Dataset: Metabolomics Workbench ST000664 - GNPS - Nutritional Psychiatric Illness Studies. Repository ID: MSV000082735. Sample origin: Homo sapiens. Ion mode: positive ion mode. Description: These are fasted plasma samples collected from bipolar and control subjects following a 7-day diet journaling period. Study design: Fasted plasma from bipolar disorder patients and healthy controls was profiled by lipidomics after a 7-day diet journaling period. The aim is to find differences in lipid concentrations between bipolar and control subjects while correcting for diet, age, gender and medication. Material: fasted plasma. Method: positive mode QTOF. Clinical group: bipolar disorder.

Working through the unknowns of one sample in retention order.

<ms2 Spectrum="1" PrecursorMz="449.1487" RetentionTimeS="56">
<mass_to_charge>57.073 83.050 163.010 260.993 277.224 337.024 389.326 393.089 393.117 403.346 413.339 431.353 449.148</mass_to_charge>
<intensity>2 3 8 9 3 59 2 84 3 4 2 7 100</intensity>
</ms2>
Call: Best ion formula, uncertain: C19H31O8P2+. A better scan would help confirm this. Confidence 0.71.
Peak formulas, by exact mass: 260.993 C5H11O8P2+; 337.024 C11H15O8P2+; 393.089 C15H23O8P2+; 449.148 C19H31O8P2+ (precursor)
Chance of each structure for C19H30O8P2 [M+H]+: CC(C)(C)c1ccc(OP2(=O)OCC3(COP(=O)(O)OC3)CO2)c(C(C)(C)C)c1 (32%); other (68%)

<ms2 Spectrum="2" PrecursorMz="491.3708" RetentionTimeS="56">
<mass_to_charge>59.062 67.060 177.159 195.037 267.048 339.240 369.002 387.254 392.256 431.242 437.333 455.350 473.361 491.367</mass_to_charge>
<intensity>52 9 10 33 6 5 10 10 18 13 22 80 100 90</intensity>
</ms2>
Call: Best ion formula, uncertain: C30H51O5+. A better scan would help confirm this. Confidence 0.87.
Peak formulas, by exact mass: 455.350 C30H47O3+; 473.361 C30H49O4+

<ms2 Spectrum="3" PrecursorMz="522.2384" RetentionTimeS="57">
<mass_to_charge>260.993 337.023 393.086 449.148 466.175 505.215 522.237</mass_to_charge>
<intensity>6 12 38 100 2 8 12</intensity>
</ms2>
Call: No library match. Tentative formulas, best first: C23H40NO10S+, score 0.22.

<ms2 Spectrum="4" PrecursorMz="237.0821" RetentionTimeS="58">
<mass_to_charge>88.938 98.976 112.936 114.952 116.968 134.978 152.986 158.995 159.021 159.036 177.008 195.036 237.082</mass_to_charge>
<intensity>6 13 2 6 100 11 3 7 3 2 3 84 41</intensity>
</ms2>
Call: Likely calcium adduct ion: CaC8H21O3S+. Confidence 0.93.

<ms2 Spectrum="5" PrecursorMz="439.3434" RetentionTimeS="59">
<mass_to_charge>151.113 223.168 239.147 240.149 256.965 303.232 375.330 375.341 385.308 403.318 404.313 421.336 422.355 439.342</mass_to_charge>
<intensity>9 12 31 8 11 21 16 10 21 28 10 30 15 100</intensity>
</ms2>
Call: Best ion formula, uncertain: C26H47O5+. A better scan would help confirm this.

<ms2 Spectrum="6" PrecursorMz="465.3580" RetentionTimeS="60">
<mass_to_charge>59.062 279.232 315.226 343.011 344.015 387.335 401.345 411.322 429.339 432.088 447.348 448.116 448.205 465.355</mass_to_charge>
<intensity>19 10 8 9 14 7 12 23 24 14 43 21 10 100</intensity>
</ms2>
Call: The ion is C28H49O5+.

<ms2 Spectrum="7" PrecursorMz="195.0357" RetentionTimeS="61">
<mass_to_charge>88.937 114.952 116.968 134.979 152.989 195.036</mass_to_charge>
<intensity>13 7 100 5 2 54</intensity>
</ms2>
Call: Reads as inorganic or metal-containing ion. Confidence 0.80.

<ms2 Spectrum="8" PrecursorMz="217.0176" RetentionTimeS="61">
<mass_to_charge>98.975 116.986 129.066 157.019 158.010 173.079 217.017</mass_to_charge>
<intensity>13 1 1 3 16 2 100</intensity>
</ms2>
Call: Likely iron adduct ion: FeC10H11NO+. Confidence 0.55.

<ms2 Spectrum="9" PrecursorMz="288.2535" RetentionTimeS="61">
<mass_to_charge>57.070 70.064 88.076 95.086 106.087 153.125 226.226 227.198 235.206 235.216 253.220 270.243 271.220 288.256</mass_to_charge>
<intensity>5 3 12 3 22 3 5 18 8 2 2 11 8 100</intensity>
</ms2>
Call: [M+H]+ of C16H33NO3; probably Lauryl diethanolamide, CCCCCCCCCCCC(=O)N(CCO)CCO or a near isomer. Likely class: Fatty Acyls. Confidence 0.87.
Peak formulas, by exact mass: 57.070 C4H9+; 70.064 C4H8N+; 88.076 C4H10NO+; 95.086 C7H11+; 106.087 C4H12NO2+; 235.206 C16H27O+; 270.243 C16H32NO2+; 288.256 C16H34NO3+ (precursor)
Chance of each structure for C16H33NO3 [M+H]+: Lauryl diethanolamide, CCCCCCCCCCCC(=O)N(CCO)CCO (87%); other (13%)

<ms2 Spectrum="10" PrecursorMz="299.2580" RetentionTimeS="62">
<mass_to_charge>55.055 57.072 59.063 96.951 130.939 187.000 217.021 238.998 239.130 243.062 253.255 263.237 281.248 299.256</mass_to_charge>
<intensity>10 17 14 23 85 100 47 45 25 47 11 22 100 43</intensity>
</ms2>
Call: Best ion formula, uncertain: C18H35O3+. Some main peaks are unassigned, so the spectrum may be mixed.

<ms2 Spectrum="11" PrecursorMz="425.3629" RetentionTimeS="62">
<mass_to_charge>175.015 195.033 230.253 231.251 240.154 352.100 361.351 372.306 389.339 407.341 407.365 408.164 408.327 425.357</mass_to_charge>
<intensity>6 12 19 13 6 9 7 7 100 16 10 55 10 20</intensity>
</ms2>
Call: Best ion formula, uncertain: C26H49O4+.

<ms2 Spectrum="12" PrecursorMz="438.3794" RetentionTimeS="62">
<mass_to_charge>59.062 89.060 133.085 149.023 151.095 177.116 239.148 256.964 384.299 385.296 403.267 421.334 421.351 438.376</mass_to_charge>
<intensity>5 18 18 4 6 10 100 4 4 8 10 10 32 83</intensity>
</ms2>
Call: C23H52NO6+; most likely C23H48O6 as [M+NH4]+. No structure assigned. Likely class: Organooxygen compounds. A better scan would help confirm this. Confidence 0.89.
Peak formulas, by exact mass: 239.148 C10H23O6+; 421.351 C23H49O6+; 438.376 C23H52NO6+ (precursor)
Chance of each structure for C23H48O6 [M+NH4]+: 2-[2-[2-[2-(2-tridecoxyethoxy)ethoxy]ethoxy]ethoxy]ethanol, CCCCCCCCCCCCCOCCOCCOCCOCCOCCO (41%); other (59%)

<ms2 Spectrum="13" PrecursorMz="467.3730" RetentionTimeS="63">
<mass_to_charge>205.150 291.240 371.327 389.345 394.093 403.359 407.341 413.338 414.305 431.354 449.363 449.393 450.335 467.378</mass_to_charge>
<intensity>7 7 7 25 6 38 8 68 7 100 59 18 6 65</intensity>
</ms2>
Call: Best ion formula, uncertain: C28H51O5+. A better scan would help confirm this. Confidence 0.83.
Peak formulas, by exact mass: 403.359 C27H47O2+; 431.354 C28H47O3+; 449.363 C28H49O4+; 467.378 C28H51O5+ (precursor)

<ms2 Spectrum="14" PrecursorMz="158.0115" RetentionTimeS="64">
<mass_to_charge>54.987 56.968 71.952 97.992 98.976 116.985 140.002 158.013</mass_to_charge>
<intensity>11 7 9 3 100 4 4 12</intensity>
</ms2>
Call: Reads as inorganic or metal-containing ion. Confidence 0.80.

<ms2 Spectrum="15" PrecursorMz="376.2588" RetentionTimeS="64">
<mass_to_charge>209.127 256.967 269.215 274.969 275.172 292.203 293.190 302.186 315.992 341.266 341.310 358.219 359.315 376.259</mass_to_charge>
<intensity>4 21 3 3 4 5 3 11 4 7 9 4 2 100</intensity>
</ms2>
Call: Best ion formula, uncertain: C21H34N3O3+. The call may need more than this one scan.

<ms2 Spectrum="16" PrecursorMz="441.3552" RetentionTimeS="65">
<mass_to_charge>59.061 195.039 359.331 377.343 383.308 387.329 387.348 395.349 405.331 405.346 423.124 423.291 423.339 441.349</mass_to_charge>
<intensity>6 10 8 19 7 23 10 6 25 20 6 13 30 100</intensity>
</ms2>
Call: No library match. No confident formula. Losses from the precursor: CH2O2 to 395.349. Fragments with one fitting formula: 59.061 C2H7N2+.

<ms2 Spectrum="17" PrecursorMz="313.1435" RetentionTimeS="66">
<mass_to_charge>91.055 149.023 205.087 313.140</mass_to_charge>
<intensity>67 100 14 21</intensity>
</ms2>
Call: [M+H]+ of C19H20O4; probably Benzyl butyl phthalate, CCCCOC(=O)c1ccccc1C(=O)OCc1ccccc1 or a near isomer. Likely class: Benzene and substituted derivatives. Confidence 0.81.
Peak formulas, by exact mass: 91.055 C7H7+; 149.023 C8H5O3+; 205.087 C12H13O3+; 313.140 C19H21O4+ (precursor)
Chance of each structure for C19H20O4 [M+H]+: Benzyl butyl phthalate, CCCCOC(=O)c1ccccc1C(=O)OCc1ccccc1 (46%); other (54%)

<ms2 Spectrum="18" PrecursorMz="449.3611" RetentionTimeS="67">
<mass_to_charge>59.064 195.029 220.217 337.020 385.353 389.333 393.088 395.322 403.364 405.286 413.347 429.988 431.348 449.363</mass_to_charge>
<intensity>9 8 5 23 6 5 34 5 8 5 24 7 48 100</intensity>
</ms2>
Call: Best ion formula, uncertain: C28H49O4+. This ion alone may not settle the call.

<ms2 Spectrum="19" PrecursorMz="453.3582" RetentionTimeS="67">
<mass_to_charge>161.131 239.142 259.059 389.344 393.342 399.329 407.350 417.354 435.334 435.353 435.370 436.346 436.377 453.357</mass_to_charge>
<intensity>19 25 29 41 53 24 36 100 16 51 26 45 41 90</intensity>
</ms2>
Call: Best ion formula, uncertain: C27H49O5+.

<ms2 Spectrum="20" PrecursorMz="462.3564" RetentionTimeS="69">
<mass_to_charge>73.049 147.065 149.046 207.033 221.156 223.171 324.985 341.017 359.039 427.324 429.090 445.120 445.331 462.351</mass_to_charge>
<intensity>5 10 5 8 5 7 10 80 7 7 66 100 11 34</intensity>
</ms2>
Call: The ion is C28H48NO4+. A better scan would help confirm this. Some main peaks are unassigned, so the spectrum may be mixed.

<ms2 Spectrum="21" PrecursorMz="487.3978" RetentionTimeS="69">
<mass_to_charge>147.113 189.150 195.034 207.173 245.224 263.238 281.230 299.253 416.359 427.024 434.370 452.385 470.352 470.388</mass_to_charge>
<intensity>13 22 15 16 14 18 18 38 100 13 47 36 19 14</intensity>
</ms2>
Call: Best ion formula, uncertain: C28H55O6+. A better scan would help confirm this.

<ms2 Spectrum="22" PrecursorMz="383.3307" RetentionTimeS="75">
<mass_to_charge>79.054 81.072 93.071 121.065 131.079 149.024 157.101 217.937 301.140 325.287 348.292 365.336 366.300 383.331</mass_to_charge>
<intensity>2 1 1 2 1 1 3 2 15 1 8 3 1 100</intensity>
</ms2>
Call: Best ion formula, uncertain: C27H43O+.

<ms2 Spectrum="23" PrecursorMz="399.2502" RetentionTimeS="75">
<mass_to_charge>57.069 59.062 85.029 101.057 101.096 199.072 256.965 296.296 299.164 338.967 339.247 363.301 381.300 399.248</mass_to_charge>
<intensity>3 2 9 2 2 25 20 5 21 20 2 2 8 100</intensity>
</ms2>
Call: [M+H]+ of C18H39O7P; best candidate, uncertain: Tri(butoxyethyl)phosphate, CCCCOCCOP(=O)(OCCOCCCC)OCCOCCCC. Likely class: Organic phosphoric acids and derivatives. Confidence 0.64.
Peak formulas, by exact mass: 57.069 C4H9+; 85.029 C4H5O2+; 101.096 C6H13O+; 199.072 C6H16O5P+; 299.164 C12H28O6P+; 399.248 C18H40O7P+ (precursor)
Chance of each structure for C18H39O7P [M+H]+: Tri(butoxyethyl)phosphate, CCCCOCCOP(=O)(OCCOCCCC)OCCOCCCC (64%); other (36%)

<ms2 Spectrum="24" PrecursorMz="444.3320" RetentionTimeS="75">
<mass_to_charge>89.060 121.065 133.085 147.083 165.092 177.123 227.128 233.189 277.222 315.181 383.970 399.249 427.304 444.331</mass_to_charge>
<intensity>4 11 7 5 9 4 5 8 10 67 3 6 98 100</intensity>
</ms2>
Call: [M+NH4]+ of C24H42O6, probably CC(C)(C)CC(C)(C)c1ccc(OCCOCCOCCOCCOCCO)cc1. Likely class: Benzene and substituted derivatives. Confidence 0.77.
Peak formulas, by exact mass: 121.065 C8H9O+; 165.092 C10H13O2+; 227.128 C12H19O4+; 233.189 C16H25O+ (*CCOc1ccc(C(C)(C)CC(C)(C)C)cc1); 315.181 C16H27O6+ (*c1ccc(OCCOCCOCCOCCOCCO)cc1); 427.304 C24H43O6+; 444.331 C24H46NO6+ (precursor)
Chance of each structure for C24H42O6 [M+NH4]+: CC(C)(C)CC(C)(C)c1ccc(OCCOCCOCCOCCOCCO)cc1 (77%); other (23%)

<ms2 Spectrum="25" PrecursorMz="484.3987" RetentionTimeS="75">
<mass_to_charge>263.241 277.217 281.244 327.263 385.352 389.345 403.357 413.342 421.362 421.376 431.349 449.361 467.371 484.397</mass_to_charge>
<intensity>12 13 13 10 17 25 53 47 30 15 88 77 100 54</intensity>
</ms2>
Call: Best ion formula, uncertain: C28H54NO5+. Confidence 0.69.
Peak formulas, by exact mass: 389.345 C26H45O2+; 403.357 C27H47O2+; 413.342 C28H45O2+; 431.349 C28H47O3+; 449.361 C28H49O4+; 467.371 C28H51O5+; 484.397 C28H54NO5+ (precursor)

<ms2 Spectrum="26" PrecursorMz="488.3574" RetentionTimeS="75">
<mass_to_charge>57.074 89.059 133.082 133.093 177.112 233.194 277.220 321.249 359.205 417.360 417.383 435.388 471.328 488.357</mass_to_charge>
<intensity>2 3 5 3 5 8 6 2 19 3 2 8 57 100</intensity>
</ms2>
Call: [M+NH4]+ of C26H46O7, probably CC(C)(C)CC(C)(C)c1ccc(OCCOCCOCCOCCOCCOCCO)cc1. Likely class: Benzene and substituted derivatives. Confidence 0.77.
Peak formulas, by exact mass: 359.205 C18H31O7+ (*c1ccc(OCCOCCOCCOCCOCCOCCO)cc1); 417.360 C24H49O5+; 471.328 C26H47O7+; 488.357 C26H50NO7+ (precursor)
Chance of each structure for C26H46O7 [M+NH4]+: CC(C)(C)CC(C)(C)c1ccc(OCCOCCOCCOCCOCCOCCO)cc1 (77%); other (23%)

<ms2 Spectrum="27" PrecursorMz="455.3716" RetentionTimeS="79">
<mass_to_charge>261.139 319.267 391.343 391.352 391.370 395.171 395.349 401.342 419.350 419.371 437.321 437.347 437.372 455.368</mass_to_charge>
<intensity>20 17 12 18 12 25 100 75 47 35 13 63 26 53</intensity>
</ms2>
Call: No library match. No confident formula. Losses from the precursor: 2 H2O to 419.350, 3 H2O to 401.342, C2H4O2 to 395.349.

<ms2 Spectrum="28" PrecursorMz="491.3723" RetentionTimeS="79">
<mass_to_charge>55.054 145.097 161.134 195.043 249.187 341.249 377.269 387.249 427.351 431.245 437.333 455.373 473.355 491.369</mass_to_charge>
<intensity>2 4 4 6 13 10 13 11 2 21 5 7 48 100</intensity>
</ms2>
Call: Best ion formula, uncertain: C30H51O5+. A better scan would help confirm this.

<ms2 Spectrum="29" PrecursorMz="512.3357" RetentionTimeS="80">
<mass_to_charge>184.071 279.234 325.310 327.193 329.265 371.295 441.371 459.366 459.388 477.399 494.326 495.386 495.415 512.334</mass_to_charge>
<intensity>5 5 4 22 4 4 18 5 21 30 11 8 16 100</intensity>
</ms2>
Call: Best ion formula, uncertain: C24H51NO8P+. A better scan would help confirm this.
